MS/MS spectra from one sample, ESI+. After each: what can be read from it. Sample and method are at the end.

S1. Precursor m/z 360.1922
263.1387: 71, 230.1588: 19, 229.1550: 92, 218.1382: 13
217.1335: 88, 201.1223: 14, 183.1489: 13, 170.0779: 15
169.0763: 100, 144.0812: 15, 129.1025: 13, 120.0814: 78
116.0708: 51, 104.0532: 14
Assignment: [M+H]+ of C19H25N3O4; a weak lead is Pro-Phe-Pro, O=C(NC(Cc1ccccc1)C(=O)N1CCCC1C(=O)O)C1CCCN1 or something close to it. A better scan would help confirm this. Elutes at 2.8 min.
Fragment ions: 116.0708: C5H10NO2+; 120.0814: C8H10N+; 129.1025: C6H13N2O+; 144.0812: C10H10N+; 169.0763: C11H9N2+ loss of C8H17NO4; 183.1489: C10H19N2O+ loss of C9H7NO3; 201.1223: C9H17N2O3+ loss of C10H9NO; 217.1335: C13H17N2O+ loss of C6H9NO3; 229.1550: C11H21N2O3+ loss of C8H5NO; 263.1387: C14H19N2O3+ loss of C5H7NO
Possible structures for C19H25N3O4 [M+H]+ (probability): 0.36 Pro-Phe-Pro, O=C(NC(Cc1ccccc1)C(=O)N1CCCC1C(=O)O)C1CCCN1; 0.64 other

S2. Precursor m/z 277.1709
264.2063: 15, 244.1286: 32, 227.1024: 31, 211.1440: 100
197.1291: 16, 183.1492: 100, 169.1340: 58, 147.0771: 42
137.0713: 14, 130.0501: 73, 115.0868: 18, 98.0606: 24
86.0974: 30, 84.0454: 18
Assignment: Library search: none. No confident formula. Fragments with one fitting formula: 115.0868 C5H11N2O+, 86.0974 C5H12N+, 84.0454 C4H6NO+. Possible markers: 86.0974 (leucine or isoleucine immonium), 84.0454 (glutamate or glutamine fragment). Elutes at 2.8 min.

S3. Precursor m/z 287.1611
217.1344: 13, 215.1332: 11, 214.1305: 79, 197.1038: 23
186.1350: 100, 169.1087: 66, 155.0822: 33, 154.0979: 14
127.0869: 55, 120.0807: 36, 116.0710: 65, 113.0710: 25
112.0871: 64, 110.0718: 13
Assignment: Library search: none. Candidate ion formulas, none certain: C13H23N2O5+ (score 0.20, explains 91%). Fragments with one fitting formula: 116.0710 C5H10NO2+. Elutes at 2.9 min.

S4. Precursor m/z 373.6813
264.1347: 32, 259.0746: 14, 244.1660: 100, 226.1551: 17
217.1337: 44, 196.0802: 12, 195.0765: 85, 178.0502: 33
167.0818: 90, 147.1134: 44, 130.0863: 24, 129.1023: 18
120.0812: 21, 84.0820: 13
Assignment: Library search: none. No confident formula. Fragments with one fitting formula: 84.0820 C5H10N+. Elutes at 2.9 min.

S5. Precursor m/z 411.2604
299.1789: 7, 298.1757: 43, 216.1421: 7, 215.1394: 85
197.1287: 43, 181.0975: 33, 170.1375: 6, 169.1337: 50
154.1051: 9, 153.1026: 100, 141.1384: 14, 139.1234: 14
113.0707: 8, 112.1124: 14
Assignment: C20H35N4O5+; most likely C20H34N4O5 as [M+H]+. No structure assigned. Elutes at 2.9 min.
Fragment ions: 112.1124: C7H14N+; 113.0707: C5H9N2O+; 139.1234: C8H15N2+; 141.1384: C8H17N2+; 153.1026: C8H13N2O+; 169.1337: C9H17N2O+; 181.0975: C9H13N2O2+; 197.1287: C10H17N2O2+; 215.1394: C10H19N2O3+ loss of C10H16N2O2; 298.1757: C14H24N3O4+ loss of C6H11NO

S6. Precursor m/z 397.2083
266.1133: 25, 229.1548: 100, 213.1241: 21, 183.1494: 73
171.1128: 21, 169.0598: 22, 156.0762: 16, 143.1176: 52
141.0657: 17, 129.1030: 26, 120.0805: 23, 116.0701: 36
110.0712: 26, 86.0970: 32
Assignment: C18H29N4O6+; most likely C18H28N4O6 as [M+H]+. No structure assigned. Elutes at 2.9 min.
Fragment ions: 86.0970: C5H12N+; 110.0712: C5H8N3+; 116.0701: C5H10NO2+; 120.0805: C8H10N+; 129.1030: C6H13N2O+; 141.0657: C6H9N2O2+; 143.1176: C7H15N2O+; 156.0762: C6H10N3O2+; 169.0598: C7H9N2O3+; 171.1128: C8H15N2O2+; 183.1494: C10H19N2O+; 213.1241: C10H17N2O3+ loss of C8H12N2O3; 229.1548: C11H21N2O3+ loss of C7H8N2O3; 266.1133: C12H16N3O4+ loss of C6H13NO2

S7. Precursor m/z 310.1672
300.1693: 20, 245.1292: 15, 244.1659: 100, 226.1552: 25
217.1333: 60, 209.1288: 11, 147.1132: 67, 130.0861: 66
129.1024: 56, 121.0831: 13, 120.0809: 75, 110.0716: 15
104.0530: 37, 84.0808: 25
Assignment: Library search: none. No confident formula. Fragments with one fitting formula: 84.0808 C5H10N+. Possible markers: 84.0808 (lysine or pipecolate immonium). Elutes at 2.9 min.

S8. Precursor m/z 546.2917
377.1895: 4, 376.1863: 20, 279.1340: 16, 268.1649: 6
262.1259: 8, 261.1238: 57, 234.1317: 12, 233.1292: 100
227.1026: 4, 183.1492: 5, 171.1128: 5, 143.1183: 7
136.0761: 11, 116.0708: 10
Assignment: [M+H]+ of C27H39N5O7; a weak lead is CC(N)C(=O)NC(C(=O)N1CCCC1C(=O)NC(Cc1ccc(O)cc1)C(=O)N1CCCC1C(=O)O)C(C)C or something close to it. Elutes at 3.0 min.
Fragment ions: 116.0708: C5H10NO2+; 136.0761: C8H10NO+; 143.1183: C7H15N2O+; 171.1128: C8H15N2O2+; 183.1492: C10H19N2O+; 233.1292: C13H17N2O2+; 261.1238: C14H17N2O3+; 279.1340: C14H19N2O4+
Possible structures for C27H39N5O7 [M+H]+ (probability): 0.64 CC(N)C(=O)NC(C(=O)N1CCCC1C(=O)NC(Cc1ccc(O)cc1)C(=O)N1CCCC1C(=O)O)C(C)C; 0.36 other

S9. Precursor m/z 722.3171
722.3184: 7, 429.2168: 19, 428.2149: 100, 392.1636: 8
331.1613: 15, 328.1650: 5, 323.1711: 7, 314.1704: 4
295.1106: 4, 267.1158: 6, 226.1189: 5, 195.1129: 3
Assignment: C32H48N7O10S+; most likely C32H47N7O10S as [M+H]+. No structure assigned. Elutes at 3.0 min.
Fragment ions: 226.1189: C10H16N3O3+; 722.3184: C32H48N7O10S+ (precursor)
Possible structures for C32H47N7O10S [M+H]+ (probability): 0.20 CS(=O)CCC(N)C(=O)NC(Cc1ccccc1)C(=O)N1CCCC1C(=O)N1CCCC1C(=O)NC(CCC(N)=O)C(=O)NC(CO)C(=O)O (in silico); 0.80 other

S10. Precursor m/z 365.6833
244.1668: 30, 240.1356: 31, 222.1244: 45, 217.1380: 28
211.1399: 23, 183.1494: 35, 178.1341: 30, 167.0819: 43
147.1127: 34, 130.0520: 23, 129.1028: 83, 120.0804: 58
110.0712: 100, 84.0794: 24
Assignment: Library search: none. No confident formula. Fragments with one fitting formula: 84.0794 C5H10N+. Possible markers: 84.0794 (lysine or pipecolate immonium). Elutes at 3.0 min.

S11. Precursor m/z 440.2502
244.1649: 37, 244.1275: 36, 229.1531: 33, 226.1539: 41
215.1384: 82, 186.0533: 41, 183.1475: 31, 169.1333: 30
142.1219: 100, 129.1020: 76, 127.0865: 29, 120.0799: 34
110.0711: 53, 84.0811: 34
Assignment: C20H34N5O6+; most likely C20H33N5O6 as [M+H]+. No structure assigned. A better scan would help confirm this. Elutes at 3.1 min.
Fragment ions: 84.0811: C5H10N+; 110.0711: C5H8N3+; 120.0799: C8H10N+; 127.0865: C6H11N2O+; 129.1020: C6H13N2O+; 142.1219: C8H16NO+; 169.1333: C9H17N2O+; 215.1384: C10H19N2O3+; 226.1539: C11H20N3O2+; 229.1531: C11H21N2O3+; 244.1649: C11H22N3O3+ loss of C9H12N2O3

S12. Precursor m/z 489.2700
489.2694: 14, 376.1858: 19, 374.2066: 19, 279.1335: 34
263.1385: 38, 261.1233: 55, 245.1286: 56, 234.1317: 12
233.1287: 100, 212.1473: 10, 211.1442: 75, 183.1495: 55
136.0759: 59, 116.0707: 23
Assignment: [M+H]+ of C25H36N4O6; a weak lead is CC(C)CC(N)C(=O)N1CCCC1C(=O)NC(Cc1ccc(O)cc1)C(=O)N1CCCC1C(=O)O or something close to it. Elutes at 3.1 min.
Fragment ions: 116.0707: C5H10NO2+; 136.0759: C8H10NO+; 183.1495: C10H19N2O+; 211.1442: C11H19N2O2+; 233.1287: C13H17N2O2+; 245.1286: C14H17N2O2+; 261.1233: C14H17N2O3+; 263.1385: C14H19N2O3+; 279.1335: C14H19N2O4+; 374.2066: C20H28N3O4+ loss of C5H9NO2; 376.1858: C19H26N3O5+ loss of C6H11NO; 489.2694: C25H37N4O6+ (precursor)
Possible structures for C25H36N4O6 [M+H]+ (probability): 0.34 CC(C)CC(N)C(=O)N1CCCC1C(=O)NC(Cc1ccc(O)cc1)C(=O)N1CCCC1C(=O)O; 0.06 CCC(C)C(N)C(=O)N1CCCC1C(=O)NC(Cc1ccc(O)cc1)C(=O)N1CCCC1C(=O)O (in silico); 0.60 other

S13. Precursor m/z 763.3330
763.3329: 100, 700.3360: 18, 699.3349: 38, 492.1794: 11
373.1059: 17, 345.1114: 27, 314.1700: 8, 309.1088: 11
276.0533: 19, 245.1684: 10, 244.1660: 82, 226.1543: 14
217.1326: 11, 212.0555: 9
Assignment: Ion formula probably C35H51N6O11S+. Elutes at 3.2 min.
Fragment ions: 217.1326: C13H17N2O+; 226.1543: C11H20N3O2+; 244.1660: C11H22N3O3+; 763.3329: C35H51N6O11S+ (precursor)

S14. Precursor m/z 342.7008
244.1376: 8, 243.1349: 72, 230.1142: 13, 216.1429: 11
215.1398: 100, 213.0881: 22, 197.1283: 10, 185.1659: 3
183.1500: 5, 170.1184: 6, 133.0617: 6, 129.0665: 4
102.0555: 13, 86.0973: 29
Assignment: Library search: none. No confident formula. Fragments with one fitting formula: 102.0555 C4H8NO2+, 86.0973 C5H12N+. Possible markers: 86.0973 (leucine or isoleucine immonium). Elutes at 3.2 min.

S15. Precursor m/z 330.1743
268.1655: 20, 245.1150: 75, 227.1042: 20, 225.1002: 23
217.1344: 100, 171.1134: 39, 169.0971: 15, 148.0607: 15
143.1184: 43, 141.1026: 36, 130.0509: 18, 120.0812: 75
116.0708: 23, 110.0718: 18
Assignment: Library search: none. No confident formula. Fragments with one fitting formula: 116.0708 C5H10NO2+. Elutes at 3.2 min.

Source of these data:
Source given for the study: environmental samples
Instrument: maXis
Preparation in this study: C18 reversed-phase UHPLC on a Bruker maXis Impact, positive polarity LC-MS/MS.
Setting: cave
Material: bacterial isolate
Dataset: Cave Bacteria Metabolic Profiling
Tags: Cave Bacteria
